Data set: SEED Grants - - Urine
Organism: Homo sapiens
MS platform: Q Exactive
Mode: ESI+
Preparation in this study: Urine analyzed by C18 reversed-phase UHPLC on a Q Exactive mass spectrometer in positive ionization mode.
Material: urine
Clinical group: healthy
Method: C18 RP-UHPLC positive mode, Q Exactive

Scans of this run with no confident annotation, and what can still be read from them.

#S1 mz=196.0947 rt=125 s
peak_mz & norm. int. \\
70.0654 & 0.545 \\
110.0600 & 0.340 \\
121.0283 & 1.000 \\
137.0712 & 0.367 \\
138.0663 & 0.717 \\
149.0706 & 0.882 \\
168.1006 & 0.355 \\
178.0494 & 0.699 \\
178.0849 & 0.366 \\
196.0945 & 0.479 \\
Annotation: Mass differences fit H2O to 178.0849, CO to 168.1006. By mass alone: 137.0712 C7H9N2O+, 70.0654 C4H8N+. Possible markers: 70.0654 (proline immonium). No confident formula. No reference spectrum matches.

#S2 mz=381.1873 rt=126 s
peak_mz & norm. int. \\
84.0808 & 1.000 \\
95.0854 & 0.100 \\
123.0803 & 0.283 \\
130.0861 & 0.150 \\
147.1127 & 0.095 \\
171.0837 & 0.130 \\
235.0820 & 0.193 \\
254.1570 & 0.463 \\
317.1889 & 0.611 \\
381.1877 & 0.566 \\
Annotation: Tentative formulas, best first: C16H33N2O4S2+, score 0.56. If right, neutral C16H32N2O4S2, [M+H]+. Under C16H33N2O4S2+: fragment formulas: 317.1889 C15H29N2O3S+, 254.1570 C14H24NOS+, 235.0820 C10H19O2S2+, 171.0837 C9H15OS+, 147.1127 C6H15N2O2+, 130.0861 C6H12NO2+, 123.0803 C8H11O+, 95.0854 C7H11+, 84.0808 C5H10N+. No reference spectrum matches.

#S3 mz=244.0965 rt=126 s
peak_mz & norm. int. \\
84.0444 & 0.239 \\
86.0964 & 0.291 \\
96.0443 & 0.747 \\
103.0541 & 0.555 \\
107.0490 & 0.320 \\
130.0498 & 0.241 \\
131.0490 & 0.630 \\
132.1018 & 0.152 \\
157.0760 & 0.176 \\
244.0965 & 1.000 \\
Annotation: Likely formula C14H14NO3 ([M]+, ion C14H14NO3+). (p = 0.78).
Candidates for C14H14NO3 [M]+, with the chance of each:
  46% 2-(3-hydroxypyridin-1-ium-1-yl)-3-phenylpropanoate, O=C(O)C(Cc1ccccc1)[n+]1cccc(O)c1
  54% other
Annotated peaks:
  84.0444: C4H6NO+
  96.0443: C5H6NO+
  103.0541: C8H7+
  107.0490: C7H7O+
  130.0498: C5H8NO3+
  131.0490: C9H7O+
  244.0965: C14H14NO3+ precursor

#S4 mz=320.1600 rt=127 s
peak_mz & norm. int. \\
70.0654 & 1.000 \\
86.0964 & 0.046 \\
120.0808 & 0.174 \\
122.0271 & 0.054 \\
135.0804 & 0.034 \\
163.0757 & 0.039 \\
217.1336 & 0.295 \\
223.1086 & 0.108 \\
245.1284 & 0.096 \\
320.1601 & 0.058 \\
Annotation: [M+H]+ of C16H21N3O4; probably Pro-Phe-Gly, O=C(O)CNC(=O)C(Cc1ccccc1)NC(=O)C1CCCN1 or a near isomer. Likely class: Polypeptides. (p = 0.78).
Candidates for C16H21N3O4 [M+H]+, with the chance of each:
  78% Pro-Phe-Gly, O=C(O)CNC(=O)C(Cc1ccccc1)NC(=O)C1CCCN1
  22% other
Annotated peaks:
  70.0654: C4H8N+
  86.0964: C5H12N+
  120.0808: C8H10N+
  217.1336: C13H17N2O+
  223.1086: C11H15N2O3+
  245.1284: C14H17N2O2+
  320.1601: C16H22N3O4+ precursor

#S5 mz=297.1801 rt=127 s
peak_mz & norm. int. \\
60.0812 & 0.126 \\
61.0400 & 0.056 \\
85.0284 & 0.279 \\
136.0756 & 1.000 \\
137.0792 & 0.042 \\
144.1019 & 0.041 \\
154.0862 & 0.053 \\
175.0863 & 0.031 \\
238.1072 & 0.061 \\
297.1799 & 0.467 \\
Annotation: Tentative formulas, best first: C15H25N2O4+, score 0.85. If right, neutral C15H24N2O4, [M+H]+. Under C15H25N2O4+: assigned ions: 238.1072 C12H16NO4+, 154.0862 C8H12NO2+, 144.1019 C7H14NO2+, 136.0756 C8H10NO+, 85.0284 C4H5O2+, 60.0812 C3H10N+. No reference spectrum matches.

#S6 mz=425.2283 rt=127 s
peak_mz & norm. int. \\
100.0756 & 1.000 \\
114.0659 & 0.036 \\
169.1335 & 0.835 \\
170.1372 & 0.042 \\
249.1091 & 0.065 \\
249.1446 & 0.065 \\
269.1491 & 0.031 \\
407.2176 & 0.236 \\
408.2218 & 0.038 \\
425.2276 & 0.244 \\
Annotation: Mass differences fit H2O to 407.2176. Tentative formulas, best first: C21H33N2O7+, score 0.70; C22H29N6O3+, score 0.09. If right, neutral C21H32N2O7, [M+H]+. Under C21H33N2O7+: fragments: 407.2176 C21H31N2O6+, 249.1446 C10H21N2O5+, 249.1091 C9H17N2O6+, 169.1335 C9H17N2O+, 100.0756 C5H10NO+. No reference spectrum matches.

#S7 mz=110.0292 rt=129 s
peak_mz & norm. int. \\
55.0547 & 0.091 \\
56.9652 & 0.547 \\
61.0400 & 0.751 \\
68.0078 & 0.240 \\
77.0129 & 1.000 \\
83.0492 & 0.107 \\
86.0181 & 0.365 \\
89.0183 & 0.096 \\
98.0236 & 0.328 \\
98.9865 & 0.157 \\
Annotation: No confident formula. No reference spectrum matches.

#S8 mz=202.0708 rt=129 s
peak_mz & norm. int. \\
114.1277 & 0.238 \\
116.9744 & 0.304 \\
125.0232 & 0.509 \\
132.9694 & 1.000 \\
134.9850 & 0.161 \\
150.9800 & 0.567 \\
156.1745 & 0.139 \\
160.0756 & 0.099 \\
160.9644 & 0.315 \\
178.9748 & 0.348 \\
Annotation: Tentative composition C8H12NO5+. The call may need more than this one scan. Much of the strong signal is not assigned to this ion.

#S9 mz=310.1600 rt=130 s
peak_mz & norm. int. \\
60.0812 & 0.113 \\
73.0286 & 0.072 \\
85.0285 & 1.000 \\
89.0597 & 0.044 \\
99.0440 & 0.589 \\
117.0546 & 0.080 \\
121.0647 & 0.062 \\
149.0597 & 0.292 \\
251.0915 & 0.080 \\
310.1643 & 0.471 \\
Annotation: By mass alone: 121.0647 C8H9O+, 117.0546 C5H9O3+, 99.0440 C5H7O2+, 85.0285 C4H5O2+, 73.0286 C3H5O2+, 60.0812 C3H10N+. Possible markers: 85.0285 (the acylcarnitine marker). Tentative formulas, best first: C11H24N3O7+, score 0.40. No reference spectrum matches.

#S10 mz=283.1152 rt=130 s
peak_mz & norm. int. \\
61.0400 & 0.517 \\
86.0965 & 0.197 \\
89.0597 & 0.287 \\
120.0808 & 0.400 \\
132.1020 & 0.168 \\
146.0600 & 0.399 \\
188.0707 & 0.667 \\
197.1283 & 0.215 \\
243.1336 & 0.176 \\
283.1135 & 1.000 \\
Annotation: By mass alone: 132.1020 C6H14NO2+, 120.0808 C8H10N+, 89.0597 C4H9O2+, 86.0965 C5H12N+. Possible markers: 120.0808 (phenylalanine immonium), 89.0597 (polyethylene glycol unit), 86.0965 (leucine or isoleucine immonium). No confident formula. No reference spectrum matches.

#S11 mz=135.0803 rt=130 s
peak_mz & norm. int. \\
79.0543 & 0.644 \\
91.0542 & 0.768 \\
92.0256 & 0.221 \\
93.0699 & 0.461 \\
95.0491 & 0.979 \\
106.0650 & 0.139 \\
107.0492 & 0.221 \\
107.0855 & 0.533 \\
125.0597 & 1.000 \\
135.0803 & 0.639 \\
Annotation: Composition C9H11O+; not identified further. (p = 0.99).
Annotated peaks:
  79.0543: C6H7+
  91.0542: C7H7+
  92.0256: C6H4O+•
  93.0699: C7H9+
  95.0491: C6H7O+
  107.0492: C7H7O+
  107.0855: C8H11+
  135.0803: C9H11O+ precursor

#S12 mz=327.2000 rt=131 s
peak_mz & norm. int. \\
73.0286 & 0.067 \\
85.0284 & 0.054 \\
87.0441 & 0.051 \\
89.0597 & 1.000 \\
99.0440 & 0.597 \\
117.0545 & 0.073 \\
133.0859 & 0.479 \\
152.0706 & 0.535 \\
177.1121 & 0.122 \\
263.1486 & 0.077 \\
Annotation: Likely heptaethylene glycol, OCCOCCOCCOCCOCCOCCOCCO (C14H30O8, [M+H]+). (p = 0.78).
Candidates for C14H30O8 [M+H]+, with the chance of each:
  78% heptaethylene glycol, OCCOCCOCCOCCOCCOCCOCCO
  22% other
Annotated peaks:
  73.0286: C3H5O2+
  85.0284: C4H5O2+
  87.0441: C4H7O2+
  89.0597: C4H9O2+ from *CCOCCO
  99.0440: C5H7O2+
  117.0545: C5H9O3+
  133.0859: C6H13O3+ from *CCOCCOCCO
  177.1121: C8H17O4+ from *CCOCCOCCOCCO
  263.1486: C12H23O6+

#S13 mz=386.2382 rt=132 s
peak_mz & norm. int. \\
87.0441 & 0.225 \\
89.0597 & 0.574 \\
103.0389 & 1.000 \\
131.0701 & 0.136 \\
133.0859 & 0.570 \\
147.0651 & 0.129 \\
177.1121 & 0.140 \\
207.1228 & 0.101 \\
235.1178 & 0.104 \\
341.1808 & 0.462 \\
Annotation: Probably not a sample metabolite as such: magnesium adduct ion, MgC18H36NO6+. (p = 0.56)

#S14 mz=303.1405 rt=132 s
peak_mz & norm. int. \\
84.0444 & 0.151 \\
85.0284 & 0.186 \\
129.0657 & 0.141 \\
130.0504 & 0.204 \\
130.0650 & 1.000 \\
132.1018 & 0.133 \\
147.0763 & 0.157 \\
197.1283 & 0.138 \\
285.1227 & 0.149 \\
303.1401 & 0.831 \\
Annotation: By mass alone: 85.0284 C4H5O2+, 84.0444 C4H6NO+. Possible markers: 84.0444 (glutamate or glutamine fragment). No confident formula. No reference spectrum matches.

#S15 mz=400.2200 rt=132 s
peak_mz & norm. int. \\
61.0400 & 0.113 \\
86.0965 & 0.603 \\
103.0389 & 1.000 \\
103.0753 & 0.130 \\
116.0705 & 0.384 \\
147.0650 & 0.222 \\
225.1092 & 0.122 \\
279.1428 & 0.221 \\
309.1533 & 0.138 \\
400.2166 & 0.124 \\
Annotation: Probably not a sample metabolite as such: magnesium adduct ion, MgC18H34NO7+. (p = 0.54)

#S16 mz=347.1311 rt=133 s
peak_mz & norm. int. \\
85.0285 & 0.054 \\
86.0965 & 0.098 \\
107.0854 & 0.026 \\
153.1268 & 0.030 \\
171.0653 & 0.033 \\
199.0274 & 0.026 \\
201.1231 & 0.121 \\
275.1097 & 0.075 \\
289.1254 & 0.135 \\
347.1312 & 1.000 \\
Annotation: By mass alone: 107.0854 C8H11+, 86.0965 C5H12N+, 85.0285 C4H5O2+. Possible markers: 86.0965 (leucine or isoleucine immonium). No confident formula. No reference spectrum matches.

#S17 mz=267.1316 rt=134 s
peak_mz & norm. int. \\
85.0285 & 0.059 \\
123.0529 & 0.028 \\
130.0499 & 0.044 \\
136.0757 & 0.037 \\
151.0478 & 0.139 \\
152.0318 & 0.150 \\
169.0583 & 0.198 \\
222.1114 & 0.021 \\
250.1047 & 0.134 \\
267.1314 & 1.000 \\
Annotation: [M+Na]+ of C11H20N2O4; probably hexanoylglutamine, CCCCCC(=O)NC(CCC(N)=O)C(=O)O or a near isomer. Likely class: Carboxylic acids and derivatives. (p = 0.87).
Candidates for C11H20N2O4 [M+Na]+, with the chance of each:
  35% hexanoylglutamine, CCCCCC(=O)NC(CCC(N)=O)C(=O)O
  7% isocaproylglutamine, CC(C)CCC(=O)NC(CCC(N)=O)C(=O)O
  58% other
Annotated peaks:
  85.0285: C4H5O2+
  123.0529: C4H8N2NaO+
  130.0499: C5H8NO3+
  136.0757: C8H10NO+
  151.0478: C5H8N2NaO2+
  152.0318: C5H7NNaO3+
  169.0583: C5H10N2NaO3+
  250.1047: C11H17NNaO4+
  267.1314: C11H20N2NaO4+ precursor

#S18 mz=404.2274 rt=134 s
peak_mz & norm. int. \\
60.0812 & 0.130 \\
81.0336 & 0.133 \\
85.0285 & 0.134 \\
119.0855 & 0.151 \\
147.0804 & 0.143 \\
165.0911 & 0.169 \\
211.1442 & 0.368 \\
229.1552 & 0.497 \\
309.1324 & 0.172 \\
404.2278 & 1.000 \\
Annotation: By mass alone: 119.0855 C9H11+, 85.0285 C4H5O2+, 81.0336 C5H5O+, 60.0812 C3H10N+. Possible markers: 85.0285 (the acylcarnitine marker). No confident formula. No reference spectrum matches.

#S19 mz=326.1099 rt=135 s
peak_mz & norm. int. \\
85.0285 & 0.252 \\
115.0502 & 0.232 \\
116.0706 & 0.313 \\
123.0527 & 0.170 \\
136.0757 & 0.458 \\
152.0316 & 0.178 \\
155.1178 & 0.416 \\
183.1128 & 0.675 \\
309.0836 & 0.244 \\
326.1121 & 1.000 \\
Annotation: Tentative composition C15H17N3NaO4+. (p = 0.56).
Candidates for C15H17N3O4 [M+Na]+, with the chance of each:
  35% indol-3-ylacetylglutamine, NC(=O)CCC(NC(=O)Cc1c[nH]c2ccccc12)C(=O)O
  65% other
Annotated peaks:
  85.0285: C4H5O2+
  115.0502: C4H7N2O2+
  116.0706: C5H10NO2+
  123.0527: C4H8N2NaO+
  136.0757: C8H10NO+
  152.0316: C5H7NNaO3+
  183.1128: C9H15N2O2+
  309.0836: C15H14N2NaO4+
  326.1121: C15H17N3NaO4+ precursor

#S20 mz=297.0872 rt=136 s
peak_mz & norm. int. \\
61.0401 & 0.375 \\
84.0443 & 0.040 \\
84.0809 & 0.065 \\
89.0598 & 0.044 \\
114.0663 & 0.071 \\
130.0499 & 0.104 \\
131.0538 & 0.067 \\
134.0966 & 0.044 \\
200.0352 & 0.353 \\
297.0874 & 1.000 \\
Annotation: Likely formula C11H18N2O4S ([M+Na]+, ion C11H18N2NaO4S+). This ion alone may not settle the call. (p = 0.76).
Annotated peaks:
  84.0443: C4H6NO+
  84.0809: C5H10N+
  89.0598: C4H9O2+
  130.0499: C5H8NO3+
  134.0966: C9H12N+
  200.0352: C6H11NNaO3S+
  297.0874: C11H18N2NaO4S+ precursor

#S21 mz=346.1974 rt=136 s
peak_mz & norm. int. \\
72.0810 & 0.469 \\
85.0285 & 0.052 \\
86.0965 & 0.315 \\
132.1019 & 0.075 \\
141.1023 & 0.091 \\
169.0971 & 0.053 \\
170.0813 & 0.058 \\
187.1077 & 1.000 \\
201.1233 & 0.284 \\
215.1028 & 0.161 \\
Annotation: Tentatively Asp-Val-Leu, CC(C)CC(NC(=O)C(NC(=O)C(N)CC(=O)O)C(C)C)C(=O)O or a related isomer (C15H27N3O6, [M+H]+). (p = 0.51).
Annotated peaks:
  72.0810: C4H10N+
  85.0285: C4H5O2+
  86.0965: C5H12N+
  132.1019: C6H14NO2+
  141.1023: C7H13N2O+
  169.0971: C8H13N2O2+
  170.0813: C8H12NO3+
  187.1077: C8H15N2O3+
  201.1233: C9H17N2O3+
  215.1028: C9H15N2O4+

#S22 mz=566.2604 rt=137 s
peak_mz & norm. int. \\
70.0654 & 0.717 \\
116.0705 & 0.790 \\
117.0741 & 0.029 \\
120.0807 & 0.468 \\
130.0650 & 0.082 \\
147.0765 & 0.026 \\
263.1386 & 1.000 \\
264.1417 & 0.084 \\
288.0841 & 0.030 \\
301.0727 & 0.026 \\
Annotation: Tentative composition C29H36N5O7+. (p = 0.77).
Annotated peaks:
  70.0654: C4H8N+
  116.0705: C5H10NO2+
  120.0807: C8H10N+
  130.0650: C9H8N+
  263.1386: C14H19N2O3+

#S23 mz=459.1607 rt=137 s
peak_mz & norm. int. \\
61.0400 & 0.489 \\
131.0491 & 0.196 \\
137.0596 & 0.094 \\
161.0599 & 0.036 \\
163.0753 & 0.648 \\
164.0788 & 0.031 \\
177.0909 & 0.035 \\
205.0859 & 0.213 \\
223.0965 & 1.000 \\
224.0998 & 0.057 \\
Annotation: Tentative formulas, best first: C19H27N2O11+, score 0.76. If right, neutral C19H26N2O11, [M+H]+. Under C19H27N2O11+: assigned ions: 223.0965 C12H15O4+, 205.0859 C12H13O3+, 163.0753 C10H11O2+, 137.0596 C8H9O2+, 131.0491 C9H7O+. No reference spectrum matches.

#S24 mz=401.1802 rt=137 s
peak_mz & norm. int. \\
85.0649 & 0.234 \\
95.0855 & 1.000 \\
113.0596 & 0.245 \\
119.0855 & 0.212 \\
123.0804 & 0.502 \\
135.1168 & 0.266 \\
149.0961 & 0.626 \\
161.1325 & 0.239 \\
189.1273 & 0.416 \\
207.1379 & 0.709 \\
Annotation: By mass alone: 161.1325 C12H17+, 149.0961 C10H13O+, 135.1168 C10H15+, 123.0804 C8H11O+, 119.0855 C9H11+, 113.0596 C6H9O2+, 95.0855 C7H11+, 85.0649 C5H9O+. No confident formula. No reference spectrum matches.

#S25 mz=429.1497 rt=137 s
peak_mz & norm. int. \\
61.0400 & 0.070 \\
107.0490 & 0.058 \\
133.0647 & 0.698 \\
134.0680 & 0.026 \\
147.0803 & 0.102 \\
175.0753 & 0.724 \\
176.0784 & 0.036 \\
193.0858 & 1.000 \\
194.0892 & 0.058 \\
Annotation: Tentative formulas, best first: C18H25N2O10+, score 0.76. If right, neutral C18H24N2O10, [M+H]+. Under C18H25N2O10+: assigned ions: 193.0858 C11H13O3+, 175.0753 C11H11O2+, 147.0803 C10H11O+, 133.0647 C9H9O+, 107.0490 C7H7O+. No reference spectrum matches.

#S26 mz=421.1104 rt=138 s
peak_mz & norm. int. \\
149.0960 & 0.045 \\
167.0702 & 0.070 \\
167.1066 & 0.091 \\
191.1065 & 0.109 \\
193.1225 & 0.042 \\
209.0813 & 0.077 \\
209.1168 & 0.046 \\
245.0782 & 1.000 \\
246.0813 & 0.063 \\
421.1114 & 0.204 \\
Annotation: Likely formula C18H22O10 ([M+Na]+, ion C18H22NaO10+). (p = 0.79).
Annotated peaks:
  149.0960: C10H13O+
  167.0702: C9H11O3+
  167.1066: C10H15O2+
  191.1065: C12H15O2+
  193.1225: C12H17O2+
  209.0813: C11H13O4+
  209.1168: C12H17O3+
  245.0782: C12H14NaO4+
  421.1114: C18H22NaO10+ precursor

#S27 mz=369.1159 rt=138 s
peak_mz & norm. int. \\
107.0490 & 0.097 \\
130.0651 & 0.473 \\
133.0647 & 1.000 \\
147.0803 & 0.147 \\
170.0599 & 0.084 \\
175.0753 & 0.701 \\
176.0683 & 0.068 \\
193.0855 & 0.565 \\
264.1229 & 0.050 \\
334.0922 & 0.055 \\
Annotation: Tentative composition C17H21O9+. This scan alone may not settle the call. (p = 0.74).
Candidates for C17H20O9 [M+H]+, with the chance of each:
  12% 5-(3'-hydroxyphenyl)-gamma-valerolactone-3'-O-glucuronide, O=C1CCC(Cc2cccc(OC3OC(C(=O)O)C(O)C(O)C3O)c2)O1
  5% 5-(4'-hydroxyphenyl)-gamma-valerolactone 4'-glucuronide, O=C1CCC(Cc2ccc(OC3OC(C(=O)O)C(O)C(O)C3O)cc2)O1
  83% other
Annotated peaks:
  107.0490: C7H7O+
  133.0647: C9H9O+
  147.0803: C10H11O+
  175.0753: C11H11O2+
  193.0855: C11H13O3+

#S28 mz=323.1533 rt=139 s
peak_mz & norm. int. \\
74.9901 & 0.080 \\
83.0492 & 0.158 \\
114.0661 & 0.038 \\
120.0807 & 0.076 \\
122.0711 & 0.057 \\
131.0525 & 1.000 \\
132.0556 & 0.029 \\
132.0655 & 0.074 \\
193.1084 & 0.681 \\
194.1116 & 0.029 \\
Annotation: Tentative formulas, best first: C15H23N4O2S+, score 0.68. If right, neutral C15H22N4O2S, [M+H]+. Under C15H23N4O2S+: fragment formulas: 193.1084 C9H13N4O+, 131.0525 C6H11OS+, 122.0711 C6H8N3+, 120.0807 C8H10N+, 83.0492 C5H7O+, 74.9901 C2H3OS+. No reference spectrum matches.

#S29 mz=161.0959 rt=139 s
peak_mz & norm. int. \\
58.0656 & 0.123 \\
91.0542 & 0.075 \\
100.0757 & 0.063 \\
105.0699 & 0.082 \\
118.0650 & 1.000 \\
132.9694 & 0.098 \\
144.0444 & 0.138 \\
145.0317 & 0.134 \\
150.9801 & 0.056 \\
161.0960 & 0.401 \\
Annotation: Tentative composition C11H13O+. Much of the strong signal is not assigned to this ion.

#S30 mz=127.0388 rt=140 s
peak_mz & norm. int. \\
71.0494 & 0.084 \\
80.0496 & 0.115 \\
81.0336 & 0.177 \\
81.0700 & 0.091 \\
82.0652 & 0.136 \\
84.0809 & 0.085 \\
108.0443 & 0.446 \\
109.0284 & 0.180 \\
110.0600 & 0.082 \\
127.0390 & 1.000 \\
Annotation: Mass differences fit H2O to 109.0284, CH2O2 to 81.0336. By mass alone: 109.0284 C6H5O2+, 81.0336 C5H5O+, 71.0494 C4H7O+. No confident formula. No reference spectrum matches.

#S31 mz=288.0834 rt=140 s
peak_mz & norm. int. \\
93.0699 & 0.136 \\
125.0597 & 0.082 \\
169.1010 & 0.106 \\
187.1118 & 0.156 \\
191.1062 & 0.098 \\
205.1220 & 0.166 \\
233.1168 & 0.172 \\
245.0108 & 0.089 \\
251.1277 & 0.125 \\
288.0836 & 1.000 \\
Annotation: Tentative composition C13H15NNaO5+. (p = 0.83).
Annotated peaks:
  93.0699: C7H9+
  125.0597: C7H9O2+
  191.1062: C12H15O2+
  288.0836: C13H15NNaO5+ precursor

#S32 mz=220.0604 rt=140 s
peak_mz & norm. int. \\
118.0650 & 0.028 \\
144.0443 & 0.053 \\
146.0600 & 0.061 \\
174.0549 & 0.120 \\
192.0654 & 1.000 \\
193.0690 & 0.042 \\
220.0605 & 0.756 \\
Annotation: Tentatively 4-hydroxy-8-methoxyquinoline-2-carboxylic acid, COc1cccc2c(O)cc(C(=O)O)nc12 (C11H9NO4, [M+H]+). Likely class: Quinolines and derivatives. (p = 0.56).
Candidates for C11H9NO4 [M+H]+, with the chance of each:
  56% 4-hydroxy-8-methoxyquinoline-2-carboxylic acid, COc1cccc2c(O)cc(C(=O)O)nc12
  44% other
Annotated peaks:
  144.0443: C9H6NO+
  146.0600: C9H8NO+
  174.0549: C10H8NO2+
  192.0654: C10H10NO3+
  220.0605: C11H10NO4+ precursor

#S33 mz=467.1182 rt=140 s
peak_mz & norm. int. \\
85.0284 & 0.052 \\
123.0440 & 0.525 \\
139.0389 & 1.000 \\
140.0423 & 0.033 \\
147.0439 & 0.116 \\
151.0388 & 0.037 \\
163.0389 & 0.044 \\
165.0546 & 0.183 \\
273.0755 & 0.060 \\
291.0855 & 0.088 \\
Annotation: Tentatively Epicatechin-7-glucuronide, O=C(O)C1OC(Oc2cc(O)c3c(c2)OC(c2ccc(O)c(O)c2)C(O)C3)C(O)C(O)C1O or a related isomer (C21H22O12, [M+H]+). (p = 0.51).
Annotated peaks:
  85.0284: C4H5O2+
  123.0440: C7H7O2+
  139.0389: C7H7O3+
  147.0439: C9H7O2+
  163.0389: C9H7O3+
  165.0546: C9H9O3+
  273.0755: C15H13O5+
  291.0855: C15H15O6+

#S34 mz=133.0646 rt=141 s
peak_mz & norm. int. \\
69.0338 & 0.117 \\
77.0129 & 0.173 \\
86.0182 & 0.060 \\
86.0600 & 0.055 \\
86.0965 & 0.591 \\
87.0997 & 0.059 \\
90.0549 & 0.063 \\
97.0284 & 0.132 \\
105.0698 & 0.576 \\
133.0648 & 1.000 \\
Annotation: Mass differences fit CO to 105.0698. By mass alone: 105.0698 C8H9+, 86.0965 C5H12N+, 69.0338 C4H5O+. Possible markers: 86.0965 (leucine or isoleucine immonium). No confident formula. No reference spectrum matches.
